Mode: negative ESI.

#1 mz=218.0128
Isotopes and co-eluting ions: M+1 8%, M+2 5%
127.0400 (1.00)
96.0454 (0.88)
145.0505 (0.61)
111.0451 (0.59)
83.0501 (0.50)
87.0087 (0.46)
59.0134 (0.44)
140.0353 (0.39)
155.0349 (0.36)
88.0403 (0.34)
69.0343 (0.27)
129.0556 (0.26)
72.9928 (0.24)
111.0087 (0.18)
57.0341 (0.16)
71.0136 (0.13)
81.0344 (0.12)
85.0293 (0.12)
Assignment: Ion formula probably C7H8NO5S-. It comes off at 911 s. CE 77.
Peaks:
  57.0341 C3H5O-
  59.0134 C2H3O2-
  69.0343 C4H5O-
  71.0136 C3H3O2-
  72.9928 C2HO3-
  81.0344 C5H5O-
  83.0501 C5H7O-
  85.0293 C4H5O2-
  87.0087 C3H3O3-
  88.0403 C3H6NO2-
  96.0454 C5H6NO-
  111.0087 C5H3O3-
  111.0451 C6H7O2-
  127.0400 C6H7O3- (CHNO2S lost)
  140.0353 C6H6NO3- (CH2O2S lost)
  155.0349 C7H7O4- (HNOS lost)

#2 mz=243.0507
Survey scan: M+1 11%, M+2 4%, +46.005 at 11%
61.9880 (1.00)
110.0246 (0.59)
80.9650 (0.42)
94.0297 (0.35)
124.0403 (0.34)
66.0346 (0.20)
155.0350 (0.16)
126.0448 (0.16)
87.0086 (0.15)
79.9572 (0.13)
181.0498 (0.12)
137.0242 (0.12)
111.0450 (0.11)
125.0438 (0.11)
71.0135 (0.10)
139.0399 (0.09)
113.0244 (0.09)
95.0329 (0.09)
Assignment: Ion formula probably C10H11O7-. Much of the strong signal is not assigned to this ion. It comes off at 901 s. CE 77.

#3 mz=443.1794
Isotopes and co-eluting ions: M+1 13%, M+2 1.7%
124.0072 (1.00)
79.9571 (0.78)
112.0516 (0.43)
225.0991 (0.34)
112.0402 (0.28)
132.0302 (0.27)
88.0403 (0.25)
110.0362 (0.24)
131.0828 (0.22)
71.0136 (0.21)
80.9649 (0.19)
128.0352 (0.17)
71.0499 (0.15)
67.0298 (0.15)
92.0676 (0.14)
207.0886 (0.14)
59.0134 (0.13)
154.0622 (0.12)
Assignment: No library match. Formula candidates: C19H31N4O4S2- (score 0.09, explains 93%). Low-mass fragments fit 154.0622 C6H8N3O2-, 131.0828 C5H11N2O2-, 128.0352 C5H6NO3-, 112.0516 C4H6N3O-, 112.0402 C5H6NO2-, 88.0403 C3H6NO2-, 71.0499 C4H7O-, 71.0136 C3H3O2-, 67.0298 C3H3N2-, 59.0134 C2H3O2-. It comes off at 913 s. CE 77.

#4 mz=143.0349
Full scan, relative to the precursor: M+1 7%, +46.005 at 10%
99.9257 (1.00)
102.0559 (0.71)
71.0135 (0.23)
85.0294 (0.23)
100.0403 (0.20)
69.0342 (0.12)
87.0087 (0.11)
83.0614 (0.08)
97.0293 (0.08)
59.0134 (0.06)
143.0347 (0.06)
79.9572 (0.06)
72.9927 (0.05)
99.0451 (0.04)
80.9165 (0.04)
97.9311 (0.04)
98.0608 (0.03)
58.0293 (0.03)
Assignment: Composition C6H7O4-; not identified further. Much of the strong signal is not assigned to this ion. It comes off at 907 s. CE 77.

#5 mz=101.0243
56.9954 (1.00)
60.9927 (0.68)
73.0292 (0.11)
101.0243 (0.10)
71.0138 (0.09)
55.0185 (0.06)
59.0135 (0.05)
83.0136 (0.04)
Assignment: Composition C4H5O3-; not identified further. Much of the strong signal is not assigned to this ion. The spectrum may be mixed. It comes off at 910 s. CE 77.

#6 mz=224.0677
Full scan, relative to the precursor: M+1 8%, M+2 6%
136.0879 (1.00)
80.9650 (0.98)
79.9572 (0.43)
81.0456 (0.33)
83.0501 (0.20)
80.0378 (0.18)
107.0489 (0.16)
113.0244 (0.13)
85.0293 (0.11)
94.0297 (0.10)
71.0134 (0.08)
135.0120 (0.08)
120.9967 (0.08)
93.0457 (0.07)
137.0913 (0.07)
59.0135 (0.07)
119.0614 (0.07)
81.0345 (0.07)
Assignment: Ion formula probably C9H10N3O4-. It comes off at 897 s. CE 77.
Peaks:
  59.0135 C2H3O2-
  71.0134 C3H3O2-
  80.0378 C4H4N2-•
  81.0345 C5H5O-
  81.0456 C4H5N2-
  83.0501 C5H7O-
  85.0293 C4H5O2-
  93.0457 C5H5N2-
  94.0297 C5H4NO-
  107.0489 C5H5N3-•
  113.0244 C5H5O3-
  119.0614 C7H7N2-
  136.0879 C7H10N3- (C2O4 lost)

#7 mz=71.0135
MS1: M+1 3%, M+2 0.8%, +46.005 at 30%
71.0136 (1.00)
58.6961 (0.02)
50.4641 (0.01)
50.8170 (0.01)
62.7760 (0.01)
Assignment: Ion formula probably C3H3O2-. May be an in-source fragment. It comes off at 907 s. CE 77.

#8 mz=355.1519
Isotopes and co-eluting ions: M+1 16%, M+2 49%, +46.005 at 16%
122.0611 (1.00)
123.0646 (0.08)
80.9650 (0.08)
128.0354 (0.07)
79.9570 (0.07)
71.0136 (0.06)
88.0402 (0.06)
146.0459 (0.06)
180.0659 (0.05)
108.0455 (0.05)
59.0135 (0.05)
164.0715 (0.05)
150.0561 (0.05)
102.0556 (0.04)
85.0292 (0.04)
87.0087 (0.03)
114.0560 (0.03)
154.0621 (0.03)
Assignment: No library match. No formula scored well. Low-mass fragments fit 146.0459 C5H8NO4-, 128.0354 C5H6NO3-, 122.0611 C7H8NO-, 108.0455 C6H6NO-, 88.0402 C3H6NO2-, 71.0136 C3H3O2-, 59.0135 C2H3O2-. It comes off at 897 s. CE 77.

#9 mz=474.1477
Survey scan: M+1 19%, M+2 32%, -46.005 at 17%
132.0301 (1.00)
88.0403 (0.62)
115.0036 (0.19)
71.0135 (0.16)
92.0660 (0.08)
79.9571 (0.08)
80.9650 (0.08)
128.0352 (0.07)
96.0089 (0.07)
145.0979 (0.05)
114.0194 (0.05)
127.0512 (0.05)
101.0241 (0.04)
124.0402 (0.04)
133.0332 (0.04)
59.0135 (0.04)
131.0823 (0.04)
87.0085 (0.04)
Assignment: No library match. No formula scored well. Low-mass fragments fit 145.0979 C6H13N2O2-, 128.0352 C5H6NO3-, 115.0036 C4H3O4-, 114.0194 C4H4NO3-, 96.0089 C4H2NO2-, 88.0403 C3H6NO2-, 71.0135 C3H3O2-. It comes off at 913 s. CE 77.

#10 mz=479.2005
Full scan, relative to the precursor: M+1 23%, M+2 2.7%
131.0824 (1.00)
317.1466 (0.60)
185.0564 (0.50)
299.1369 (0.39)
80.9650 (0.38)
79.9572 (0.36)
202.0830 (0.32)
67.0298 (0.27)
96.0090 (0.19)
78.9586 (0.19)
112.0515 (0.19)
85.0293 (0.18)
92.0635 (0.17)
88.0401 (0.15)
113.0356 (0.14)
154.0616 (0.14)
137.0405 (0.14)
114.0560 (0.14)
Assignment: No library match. No formula scored well. Precursor loses C6H10O5 to 317.1466, C6H12O6 to 299.1369. Low-mass fragments fit 154.0616 C6H8N3O2-, 131.0824 C5H11N2O2-, 114.0560 C5H8NO2-, 113.0356 C4H5N2O2-, 112.0515 C4H6N3O-, 96.0090 C4H2NO2-, 88.0401 C3H6NO2-, 85.0293 C4H5O2-, 67.0298 C3H3N2-. It comes off at 913 s. CE 77.

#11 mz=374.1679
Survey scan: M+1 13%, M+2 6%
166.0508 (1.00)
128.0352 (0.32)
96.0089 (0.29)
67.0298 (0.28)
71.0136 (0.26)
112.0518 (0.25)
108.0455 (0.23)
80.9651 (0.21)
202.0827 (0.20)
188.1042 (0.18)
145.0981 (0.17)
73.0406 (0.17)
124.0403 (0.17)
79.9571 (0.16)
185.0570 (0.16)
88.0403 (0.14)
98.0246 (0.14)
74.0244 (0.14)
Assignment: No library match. No formula scored well. Low-mass fragments fit 145.0981 C6H13N2O2-, 128.0352 C5H6NO3-, 124.0403 C6H6NO2-, 112.0518 C4H6N3O-, 108.0455 C6H6NO-, 98.0246 C4H4NO2-, 96.0089 C4H2NO2-, 88.0403 C3H6NO2-, 74.0244 C2H4NO2-, 73.0406 C2H5N2O-, 71.0136 C3H3O2-, 67.0298 C3H3N2-. It comes off at 909 s. CE 77.

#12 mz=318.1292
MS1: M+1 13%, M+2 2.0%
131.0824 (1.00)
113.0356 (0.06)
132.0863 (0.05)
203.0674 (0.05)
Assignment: Ion formula probably C12H20N3O7-. It comes off at 908 s. CE 77.
Peaks:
  113.0356 C4H5N2O2-
  131.0824 C5H11N2O2-
  203.0674 C7H11N2O5-

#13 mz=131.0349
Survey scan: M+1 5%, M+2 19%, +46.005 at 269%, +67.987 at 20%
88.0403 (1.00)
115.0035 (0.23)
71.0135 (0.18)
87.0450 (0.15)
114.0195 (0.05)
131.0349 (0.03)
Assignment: Composition C5H7O4-; not identified further. Much of the strong signal is not assigned to this ion. It comes off at 903 s. CE 77.

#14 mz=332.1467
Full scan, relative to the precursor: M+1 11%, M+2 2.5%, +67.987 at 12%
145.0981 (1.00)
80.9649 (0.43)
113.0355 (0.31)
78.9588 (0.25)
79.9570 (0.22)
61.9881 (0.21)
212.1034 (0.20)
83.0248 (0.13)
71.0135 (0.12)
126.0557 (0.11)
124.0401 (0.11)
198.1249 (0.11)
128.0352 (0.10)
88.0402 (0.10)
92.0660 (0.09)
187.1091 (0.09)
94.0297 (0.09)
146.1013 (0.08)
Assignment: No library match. No formula scored well. Low-mass fragments fit 145.0981 C6H13N2O2-, 128.0352 C5H6NO3-, 126.0557 C6H8NO2-, 124.0401 C6H6NO2-, 113.0355 C4H5N2O2-, 94.0297 C5H4NO-, 88.0402 C3H6NO2-, 83.0248 C3H3N2O-, 71.0135 C3H3O2-. It comes off at 912 s. CE 77.

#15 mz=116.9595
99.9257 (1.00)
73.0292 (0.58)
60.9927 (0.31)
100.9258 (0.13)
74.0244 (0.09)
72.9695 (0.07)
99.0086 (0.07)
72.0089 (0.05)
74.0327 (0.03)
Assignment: Likely inorganic or metal-containing ion. The spectrum may be mixed. It comes off at 907 s. CE 77.

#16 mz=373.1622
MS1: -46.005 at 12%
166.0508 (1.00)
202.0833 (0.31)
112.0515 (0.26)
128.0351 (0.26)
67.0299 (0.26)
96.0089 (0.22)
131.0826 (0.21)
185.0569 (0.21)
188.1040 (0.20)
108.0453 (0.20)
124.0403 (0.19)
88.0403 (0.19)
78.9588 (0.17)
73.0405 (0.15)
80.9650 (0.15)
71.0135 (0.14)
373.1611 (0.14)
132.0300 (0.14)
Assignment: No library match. No formula scored well. Low-mass fragments fit 131.0826 C5H11N2O2-, 128.0351 C5H6NO3-, 124.0403 C6H6NO2-, 112.0515 C4H6N3O-, 108.0453 C6H6NO-, 96.0089 C4H2NO2-, 88.0403 C3H6NO2-, 73.0405 C2H5N2O-, 71.0135 C3H3O2-, 67.0299 C3H3N2-. It comes off at 912 s. CE 77.

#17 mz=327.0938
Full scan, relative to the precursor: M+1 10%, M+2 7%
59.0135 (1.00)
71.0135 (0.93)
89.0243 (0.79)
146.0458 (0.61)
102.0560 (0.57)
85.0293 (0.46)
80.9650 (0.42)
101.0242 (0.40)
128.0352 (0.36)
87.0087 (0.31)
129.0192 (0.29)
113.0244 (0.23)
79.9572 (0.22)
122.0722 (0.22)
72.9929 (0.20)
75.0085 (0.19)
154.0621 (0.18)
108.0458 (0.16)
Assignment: Ion formula probably C11H19O11-. It comes off at 905 s. CE 77.
Peaks:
  59.0135 C2H3O2-
  71.0135 C3H3O2-
  72.9929 C2HO3-
  75.0085 C2H3O3-
  85.0293 C4H5O2-
  87.0087 C3H3O3-
  89.0243 C3H5O3-
  101.0242 C4H5O3-
  113.0244 C5H5O3-
  129.0192 C5H5O4-

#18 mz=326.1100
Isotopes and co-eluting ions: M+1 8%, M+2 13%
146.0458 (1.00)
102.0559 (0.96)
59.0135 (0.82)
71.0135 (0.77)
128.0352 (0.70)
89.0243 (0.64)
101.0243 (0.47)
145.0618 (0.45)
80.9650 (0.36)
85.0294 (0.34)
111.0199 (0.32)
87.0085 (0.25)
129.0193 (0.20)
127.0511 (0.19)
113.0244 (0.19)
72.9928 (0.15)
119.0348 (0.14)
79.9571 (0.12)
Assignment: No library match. Formula candidates: C12H16N5O6- (score 0.82, explains 92%). The first would be C12H17N5O6 as [M-H]-. Assuming C12H16N5O6-: fragments: 146.0458 C5H8NO4-, 145.0618 C5H9N2O3-, 129.0193 C5H5O4-, 128.0352 C5H6NO3-, 127.0511 C5H7N2O2-, 119.0348 C4H7O4-, 113.0244 C5H5O3-, 111.0199 C4H3N2O2-, 102.0559 C4H8NO2-, 101.0243 C4H5O3-, 89.0243 C3H5O3-, 87.0085 C3H3O3-, 85.0294 C4H5O2-, 72.9928 C2HO3-, 71.0135 C3H3O2-, 59.0135 C2H3O2-. Precursor loses C6H12O6 to 146.0458. It comes off at 901 s. CE 77.

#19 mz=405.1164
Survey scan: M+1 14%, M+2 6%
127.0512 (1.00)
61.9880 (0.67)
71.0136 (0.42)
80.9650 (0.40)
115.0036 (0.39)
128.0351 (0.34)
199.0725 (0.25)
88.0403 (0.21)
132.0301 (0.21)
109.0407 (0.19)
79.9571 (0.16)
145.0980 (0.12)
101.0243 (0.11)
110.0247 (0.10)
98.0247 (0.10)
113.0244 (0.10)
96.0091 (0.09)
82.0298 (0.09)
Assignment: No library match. Formula candidates: C16H17N6O7- (score 0.21, explains 89%); C16H25N2O6S2- (score 0.14, explains 100%); C15H21N2O11- (score 0.09, explains 89%). Low-mass fragments fit 145.0980 C6H13N2O2-, 128.0351 C5H6NO3-, 127.0512 C5H7N2O2-, 115.0036 C4H3O4-, 113.0244 C5H5O3-, 110.0247 C5H4NO2-, 109.0407 C5H5N2O-, 101.0243 C4H5O3-, 98.0247 C4H4NO2-, 96.0091 C4H2NO2-, 88.0403 C3H6NO2-, 82.0298 C4H4NO-, 71.0136 C3H3O2-. It comes off at 905 s. CE 77.

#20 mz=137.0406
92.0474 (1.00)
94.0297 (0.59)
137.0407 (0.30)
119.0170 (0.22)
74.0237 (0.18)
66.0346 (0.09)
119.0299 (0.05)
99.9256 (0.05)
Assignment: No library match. No formula scored well. It comes off at 911 s. CE 77.

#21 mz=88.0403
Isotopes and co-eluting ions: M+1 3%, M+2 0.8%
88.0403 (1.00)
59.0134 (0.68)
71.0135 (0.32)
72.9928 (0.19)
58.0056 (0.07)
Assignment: Ion C3H6NO2-, likely [M-H]- of C3H7NO2; structure open. It comes off at 899 s. CE 77.
Peaks:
  59.0134 C2H3O2- (CH3N lost)
  71.0135 C3H3O2- (NH3 lost)
  88.0403 C3H6NO2- precursor
Possible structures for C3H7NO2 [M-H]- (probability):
  Alanine, CC(N)C(=O)O (21%)
  beta-Alanine, NCCC(=O)O (7%)
  none of these (72%)

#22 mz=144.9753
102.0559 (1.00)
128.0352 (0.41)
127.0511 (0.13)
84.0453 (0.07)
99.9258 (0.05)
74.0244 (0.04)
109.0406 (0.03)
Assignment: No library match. No formula scored well. The spectrum may be mixed. It comes off at 907 s. CE 77.

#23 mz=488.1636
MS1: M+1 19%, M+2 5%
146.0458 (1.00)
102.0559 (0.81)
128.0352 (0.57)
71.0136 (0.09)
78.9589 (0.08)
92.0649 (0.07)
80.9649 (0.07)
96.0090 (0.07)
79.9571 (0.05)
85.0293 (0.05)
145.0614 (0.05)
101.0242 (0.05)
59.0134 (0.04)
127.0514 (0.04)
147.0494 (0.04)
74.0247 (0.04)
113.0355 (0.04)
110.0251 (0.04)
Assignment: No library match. Formula candidates: C18H26N5O11- (score 0.33, explains 81%). Low-mass fragments fit 146.0458 C5H8NO4-, 145.0614 C5H9N2O3-, 128.0352 C5H6NO3-, 102.0559 C4H8NO2-, 96.0090 C4H2NO2-, 85.0293 C4H5O2-, 71.0136 C3H3O2-. It comes off at 898 s. CE 77.

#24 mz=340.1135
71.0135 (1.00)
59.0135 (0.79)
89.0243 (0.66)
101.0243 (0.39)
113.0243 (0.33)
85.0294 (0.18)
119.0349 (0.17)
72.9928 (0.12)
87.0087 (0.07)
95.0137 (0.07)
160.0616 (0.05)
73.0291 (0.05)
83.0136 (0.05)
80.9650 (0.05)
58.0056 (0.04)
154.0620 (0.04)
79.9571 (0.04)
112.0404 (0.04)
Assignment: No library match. Formula candidates: C14H18N3O7- (score 0.11, explains 94%). Low-mass fragments fit 160.0616 C6H10NO4-, 119.0349 C4H7O4-, 113.0243 C5H5O3-, 101.0243 C4H5O3-, 95.0137 C5H3O2-, 89.0243 C3H5O3-, 87.0087 C3H3O3-, 85.0294 C4H5O2-, 72.9928 C2HO3-, 71.0135 C3H3O2-, 59.0135 C2H3O2-. The spectrum may be mixed. It comes off at 905 s. CE 77.

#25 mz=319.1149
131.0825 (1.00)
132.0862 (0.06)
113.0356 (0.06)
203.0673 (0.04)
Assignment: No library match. Formula candidates: C12H19N2O8- (score 0.83, explains 92%); C13H23N2O3S2- (score 0.11, explains 82%). The first would be C12H20N2O8 as [M-H]-. Assuming C12H19N2O8-: fragment formulas: 203.0673 C7H11N2O5-, 131.0825 C5H11N2O2-, 113.0356 C4H5N2O2-. The spectrum may be mixed. It comes off at 912 s. CE 77.

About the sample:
Species named by the depositors: Mus musculus
Acquired on: Thermo Q Exactive Orbitrap
Preparation in this study: Stool homogenized in 50% acetonitrile, extracted with cold methanol containing labelled internal standards; 10 uL injected on HILIC (ZIC-pHILIC) LC-MS, Q Exactive Orbitrap, full scan with polarity switching, 85-1275 m/z; IDEOM processing.
This injection: chromatography: HILIC; Merck SeQuant ZIC-pHILIC (150 x 2.1mm,5um); material: Feces
Title: Human to mouse microbiota transfer model demonstrates disease-modifying effects of the short-chain fatty acid biotherapy modified microbiota
Accession: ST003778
